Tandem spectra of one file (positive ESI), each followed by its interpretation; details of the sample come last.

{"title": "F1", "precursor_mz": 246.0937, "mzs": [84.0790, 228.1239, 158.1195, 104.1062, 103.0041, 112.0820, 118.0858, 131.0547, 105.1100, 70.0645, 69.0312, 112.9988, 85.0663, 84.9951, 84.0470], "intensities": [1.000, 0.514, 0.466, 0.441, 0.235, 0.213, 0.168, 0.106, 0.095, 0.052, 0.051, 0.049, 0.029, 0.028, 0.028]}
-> By mass alone: 118.0858 C5H12NO2+, 104.1062 C5H14NO+, 84.0790 C5H10N+, 70.0645 C4H8N+. Commonly read as 104.1062 (choline), 84.0790 (lysine or pipecolate immonium), though other structures fit. Formula: undetermined. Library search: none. Eluted at 255 s.

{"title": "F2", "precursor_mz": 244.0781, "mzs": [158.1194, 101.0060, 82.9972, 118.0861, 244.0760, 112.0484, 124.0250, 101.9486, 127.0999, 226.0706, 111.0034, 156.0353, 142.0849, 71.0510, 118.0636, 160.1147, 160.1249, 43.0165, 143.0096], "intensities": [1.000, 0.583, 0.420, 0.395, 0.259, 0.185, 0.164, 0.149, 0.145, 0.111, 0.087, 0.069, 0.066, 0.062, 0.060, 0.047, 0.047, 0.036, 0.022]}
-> C8H15NNaO6+; most likely C8H15NO6 as [M+Na]+. No structure assigned. Class: Organooxygen compounds. Another ion of the same compound would help confirm this. Confidence 0.93. Eluted at 249 s.
Peaks:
- m/z 244.0760 precursor
- m/z 124.0250 C2H6NO5+ (C6H9NaO lost)
- m/z 118.0861 C5H12NO2+ (C3H3NaO4 lost)
- m/z 111.0034 C3H4NaO3+ (C5H11NO3 lost)
- m/z 82.9972 H3O5+ (C8H12NNaO lost)

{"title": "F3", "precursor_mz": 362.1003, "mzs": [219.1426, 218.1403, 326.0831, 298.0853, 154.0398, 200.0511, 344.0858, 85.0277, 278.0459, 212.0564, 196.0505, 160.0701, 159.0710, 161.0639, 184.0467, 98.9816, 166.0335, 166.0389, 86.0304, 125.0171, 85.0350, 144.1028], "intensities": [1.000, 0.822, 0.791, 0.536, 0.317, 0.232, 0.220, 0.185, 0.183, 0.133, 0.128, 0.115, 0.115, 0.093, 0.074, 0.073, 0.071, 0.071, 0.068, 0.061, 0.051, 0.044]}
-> The ion is C15H21ClNO7+. This scan alone may not settle the call. Eluted at 264 s.

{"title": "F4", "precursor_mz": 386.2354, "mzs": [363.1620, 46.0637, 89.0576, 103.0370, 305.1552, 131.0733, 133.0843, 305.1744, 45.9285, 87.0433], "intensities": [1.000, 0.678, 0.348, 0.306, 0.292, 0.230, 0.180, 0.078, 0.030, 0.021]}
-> By mass alone: 103.0370 C4H7O3+, 89.0576 C4H9O2+, 46.0637 C2H8N+. Commonly read as 89.0576 (polyethylene glycol unit), though other structures fit. Formula: undetermined. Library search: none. Eluted at 251 s.

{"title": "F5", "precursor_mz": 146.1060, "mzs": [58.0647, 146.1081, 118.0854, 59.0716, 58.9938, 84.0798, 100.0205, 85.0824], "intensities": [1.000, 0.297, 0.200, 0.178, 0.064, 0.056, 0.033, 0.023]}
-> By mass alone: 118.0854 C5H12NO2+, 84.0798 C5H10N+. Formula: undetermined. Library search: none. Eluted at 262 s.

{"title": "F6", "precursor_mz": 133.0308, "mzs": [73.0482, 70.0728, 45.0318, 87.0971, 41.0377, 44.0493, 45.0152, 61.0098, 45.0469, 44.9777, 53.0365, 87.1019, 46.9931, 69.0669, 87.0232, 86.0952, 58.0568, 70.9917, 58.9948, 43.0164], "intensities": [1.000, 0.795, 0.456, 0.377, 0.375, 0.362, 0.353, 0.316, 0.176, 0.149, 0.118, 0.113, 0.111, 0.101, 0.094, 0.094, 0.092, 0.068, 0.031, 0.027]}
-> Ion formula probably C5H9O2S+. The call may need more than this one scan. Some main peaks are unassigned, so the spectrum may be mixed. Eluted at 265 s.

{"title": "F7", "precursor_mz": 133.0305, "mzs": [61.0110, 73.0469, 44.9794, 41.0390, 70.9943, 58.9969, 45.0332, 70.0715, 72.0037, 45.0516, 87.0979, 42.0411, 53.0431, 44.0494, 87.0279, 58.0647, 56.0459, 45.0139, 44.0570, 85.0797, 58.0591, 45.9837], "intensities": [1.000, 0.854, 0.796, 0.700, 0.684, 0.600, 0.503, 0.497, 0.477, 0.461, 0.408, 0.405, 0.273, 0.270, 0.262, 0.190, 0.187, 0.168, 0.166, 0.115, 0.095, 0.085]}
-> Ion formula probably C5H9O2S+. The call may need more than this one scan. Some main peaks are unassigned, so the spectrum may be mixed. Eluted at 265 s.

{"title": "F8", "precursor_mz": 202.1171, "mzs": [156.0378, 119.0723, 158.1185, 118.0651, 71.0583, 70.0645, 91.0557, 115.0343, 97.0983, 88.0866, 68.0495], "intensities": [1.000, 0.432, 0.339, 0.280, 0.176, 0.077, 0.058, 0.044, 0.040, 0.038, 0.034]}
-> Ion formula probably C8H16N3O3+. The call may need more than this one scan. Eluted at 255 s.

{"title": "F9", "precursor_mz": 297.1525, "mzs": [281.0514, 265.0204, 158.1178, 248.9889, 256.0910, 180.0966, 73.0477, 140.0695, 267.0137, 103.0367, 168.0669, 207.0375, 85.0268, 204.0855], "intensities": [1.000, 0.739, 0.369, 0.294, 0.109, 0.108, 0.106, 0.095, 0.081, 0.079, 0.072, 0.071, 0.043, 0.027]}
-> Reads as siloxane background ion. Confidence 0.95. Eluted at 249 s.

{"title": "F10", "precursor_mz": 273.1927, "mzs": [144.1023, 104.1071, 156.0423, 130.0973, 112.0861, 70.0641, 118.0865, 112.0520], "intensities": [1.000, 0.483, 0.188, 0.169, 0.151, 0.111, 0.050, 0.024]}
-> Ion formula probably C12H25N4O3+. Confidence 0.51. Eluted at 260 s.
Peaks:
- m/z 144.1023 C7H14NO2+ (C5H11N3O lost)
- m/z 130.0973 C5H12N3O+ (C7H13NO2 lost)
- m/z 118.0865 C5H12NO2+ (C7H13N3O lost)
- m/z 112.0861 C5H10N3+ (C7H15NO3 lost)
- m/z 104.1071 C5H14NO+ (C7H11N3O2 lost)
- m/z 70.0641 C4H8N+

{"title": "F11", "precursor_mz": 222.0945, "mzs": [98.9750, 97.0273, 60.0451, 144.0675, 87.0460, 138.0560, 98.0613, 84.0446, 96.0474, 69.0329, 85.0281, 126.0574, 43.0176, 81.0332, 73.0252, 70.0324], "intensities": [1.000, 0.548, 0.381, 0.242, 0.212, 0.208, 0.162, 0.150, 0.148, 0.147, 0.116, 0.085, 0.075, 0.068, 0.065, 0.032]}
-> C8H16NO6+; most likely C8H15NO6 as [M+H]+. No structure assigned. This scan alone may not settle the call. Confidence 0.90. Eluted at 253 s.
Peaks:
- m/z 138.0560 C7H8NO2+ (CH8O4 lost)
- m/z 98.0613 C5H8NO+ (C3H8O5 lost)
- m/z 97.0273 C5H5O2+ (C3H11NO4 lost)
- m/z 85.0281 C4H5O2+ (C4H11NO4 lost)
- m/z 84.0446 C4H6NO+ (C4H10O5 lost)
- m/z 81.0332 C5H5O+ (C3H11NO5 lost)
- m/z 69.0329 C4H5O+ (C4H11NO5 lost)
- m/z 60.0451 C2H6NO+ (C6H10O5 lost)
- m/z 43.0176 C2H3O+ (C6H13NO5 lost)
Candidates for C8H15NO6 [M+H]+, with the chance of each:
- N-acetylglucosamine, CC(=O)NC1C(O)OC(CO)C(O)C1O, p=34%
- N-Acetyl-D-Mannosamine, CC(=O)NC(C=O)C(O)C(O)C(O)CO, p=10%
- CC(=O)NC(C(=O)C(O)CO)C(O)CO, p=3%
- other, p=53%

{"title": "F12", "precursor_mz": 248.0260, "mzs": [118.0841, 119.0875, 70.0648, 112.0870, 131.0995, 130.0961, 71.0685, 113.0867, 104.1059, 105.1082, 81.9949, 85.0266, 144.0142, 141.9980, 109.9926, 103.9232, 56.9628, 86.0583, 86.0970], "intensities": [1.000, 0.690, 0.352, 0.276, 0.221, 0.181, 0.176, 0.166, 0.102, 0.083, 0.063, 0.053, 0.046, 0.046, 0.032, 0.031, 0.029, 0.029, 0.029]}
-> Formula: undetermined. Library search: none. Eluted at 266 s.

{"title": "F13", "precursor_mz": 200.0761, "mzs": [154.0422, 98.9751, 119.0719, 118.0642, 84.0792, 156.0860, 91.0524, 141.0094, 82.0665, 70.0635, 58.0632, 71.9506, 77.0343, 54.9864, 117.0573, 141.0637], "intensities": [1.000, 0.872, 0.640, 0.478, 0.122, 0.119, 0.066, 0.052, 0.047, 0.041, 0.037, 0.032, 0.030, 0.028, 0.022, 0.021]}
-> Neutral losses: CO2 to 156.0860. By mass alone: 84.0792 C5H10N+. Formula: undetermined. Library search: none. Eluted at 260 s.

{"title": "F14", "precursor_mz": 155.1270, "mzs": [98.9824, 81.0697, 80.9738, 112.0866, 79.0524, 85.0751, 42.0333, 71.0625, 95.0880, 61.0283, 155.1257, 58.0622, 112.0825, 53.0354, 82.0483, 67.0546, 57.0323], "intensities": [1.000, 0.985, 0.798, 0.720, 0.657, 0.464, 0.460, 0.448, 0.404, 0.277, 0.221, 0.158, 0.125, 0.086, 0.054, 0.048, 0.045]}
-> C7H15N4+; most likely C7H14N4 as [M+H]+. No structure assigned. This scan alone may not settle the call. Confidence 0.81. Eluted at 264 s.
Peaks:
- m/z 112.0866 C5H10N3+ (C2H5N lost)
- m/z 85.0751 C4H9N2+ (C3H6N2 lost)
- m/z 67.0546 C5H7+ (C2H8N4 lost)
- m/z 42.0333 C2H4N+ (C5H11N3 lost)
Candidates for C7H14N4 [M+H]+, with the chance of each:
- 1,3,6,8-tetrazatricyclo[4.3.1.13,8]undecane, C1CN2CN3CN1CN(C2)C3, p=14%
- CN1CN2CC(=N)CN(C1)C2 (in silico), p=7%
- 2-methyl-1,3,5,7-tetrazatricyclo[3.3.1.13,7]decane, CC1N2CN3CN(C2)CN1C3, p=4%
- other, p=75%

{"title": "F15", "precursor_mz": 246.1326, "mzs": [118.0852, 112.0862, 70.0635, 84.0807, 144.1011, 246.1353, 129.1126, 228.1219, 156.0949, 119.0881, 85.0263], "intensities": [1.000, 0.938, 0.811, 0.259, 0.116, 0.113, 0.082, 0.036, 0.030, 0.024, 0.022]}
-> Neutral losses: C6H10O5 to 84.0807. Ranked ion formulas (unconfirmed): C11H20NO5+ (score 0.88, explains 87%). Top candidate: [M+H]+ of C11H19NO5. Assuming C11H20NO5+: peaks explained: 144.1011 C7H14NO2+, 118.0852 C5H12NO2+, 84.0807 C5H10N+, 70.0635 C4H8N+. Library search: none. Eluted at 264 s.

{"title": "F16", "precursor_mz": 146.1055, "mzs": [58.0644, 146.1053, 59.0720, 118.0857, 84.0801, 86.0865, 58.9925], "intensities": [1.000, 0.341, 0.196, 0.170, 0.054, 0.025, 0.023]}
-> By mass alone: 118.0857 C5H12NO2+, 84.0801 C5H10N+. Formula: undetermined. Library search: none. Eluted at 258 s.

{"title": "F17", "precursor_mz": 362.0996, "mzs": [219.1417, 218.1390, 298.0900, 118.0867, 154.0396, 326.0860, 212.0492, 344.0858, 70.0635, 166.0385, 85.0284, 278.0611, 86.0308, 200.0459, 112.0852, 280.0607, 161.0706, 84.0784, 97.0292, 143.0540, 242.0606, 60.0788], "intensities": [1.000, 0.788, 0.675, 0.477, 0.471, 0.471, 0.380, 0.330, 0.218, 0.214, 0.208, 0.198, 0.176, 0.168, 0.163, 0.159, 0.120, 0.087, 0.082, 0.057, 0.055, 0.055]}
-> The ion is C15H21ClNO7+. This scan alone may not settle the call. Eluted at 264 s.

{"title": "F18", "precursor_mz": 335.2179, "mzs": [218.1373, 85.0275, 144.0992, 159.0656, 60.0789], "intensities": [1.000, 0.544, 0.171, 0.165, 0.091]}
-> By mass alone: 60.0789 C3H10N+. Formula: undetermined. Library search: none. Eluted at 262 s.

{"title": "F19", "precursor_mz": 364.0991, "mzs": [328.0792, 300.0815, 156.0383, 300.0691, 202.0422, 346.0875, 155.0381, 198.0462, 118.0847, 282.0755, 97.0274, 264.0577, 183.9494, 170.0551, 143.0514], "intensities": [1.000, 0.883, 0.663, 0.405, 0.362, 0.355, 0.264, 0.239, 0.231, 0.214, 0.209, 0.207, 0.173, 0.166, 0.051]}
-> Neutral losses: H2O to 346.0875, 2 H2O to 328.0792, CH2O2 + H2O to 300.0815. By mass alone: 118.0847 C5H12NO2+. Formula: undetermined. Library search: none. Eluted at 266 s.

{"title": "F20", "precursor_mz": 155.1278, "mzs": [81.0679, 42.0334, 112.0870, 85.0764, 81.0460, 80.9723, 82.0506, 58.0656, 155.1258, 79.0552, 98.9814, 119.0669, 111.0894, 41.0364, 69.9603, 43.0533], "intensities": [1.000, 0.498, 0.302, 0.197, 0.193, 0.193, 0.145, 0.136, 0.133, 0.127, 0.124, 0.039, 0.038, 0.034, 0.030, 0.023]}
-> C7H15N4+; most likely C7H14N4 as [M+H]+. No structure assigned. Confidence 0.86. Eluted at 265 s.
Peaks:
- m/z 112.0870 C5H10N3+ (C2H5N lost)
- m/z 85.0764 C4H9N2+ (C3H6N2 lost)
- m/z 81.0460 C4H5N2+ (C3H10N2 lost)
- m/z 58.0656 C3H8N+ (C4H7N3 lost)
- m/z 42.0334 C2H4N+ (C5H11N3 lost)
Candidates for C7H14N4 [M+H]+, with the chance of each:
- 1,3,6,8-tetrazatricyclo[4.3.1.13,8]undecane, C1CN2CN3CN1CN(C2)C3, p=15%
- CN1CN2CC(=N)CN(C1)C2 (in silico), p=7%
- 2-methyl-1,3,5,7-tetrazatricyclo[3.3.1.13,7]decane, CC1N2CN3CN(C2)CN1C3, p=5%
- other, p=73%

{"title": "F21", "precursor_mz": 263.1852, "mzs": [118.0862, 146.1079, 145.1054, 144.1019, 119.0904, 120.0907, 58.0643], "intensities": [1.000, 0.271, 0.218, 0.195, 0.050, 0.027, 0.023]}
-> Ranked ion formulas (unconfirmed): C14H23N4O+ (score 0.16, explains 73%). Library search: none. Eluted at 258 s.

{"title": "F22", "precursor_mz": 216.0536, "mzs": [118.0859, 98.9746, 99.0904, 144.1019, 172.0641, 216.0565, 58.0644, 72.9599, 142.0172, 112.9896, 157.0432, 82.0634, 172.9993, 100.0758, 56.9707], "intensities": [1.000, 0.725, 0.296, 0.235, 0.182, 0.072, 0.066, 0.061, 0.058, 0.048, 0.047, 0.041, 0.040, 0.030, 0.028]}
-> Neutral losses: CO2 to 172.0641. By mass alone: 118.0859 C5H12NO2+, 99.0904 C5H11N2+, 58.0644 C3H8N+. Formula: undetermined. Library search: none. Eluted at 258 s.

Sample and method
Study design: Metabolites in vinegar were profiled by UPLC-QTOF-MS.
Preparation in this study: UPLC-QTOF-MS of vinegar, positive mode.
Method: positive mode UPLC-QTOF
Run type: pooled QC
Project: Analysis of metabolites in vinegar using UPLC-Qtof-MS
Accession: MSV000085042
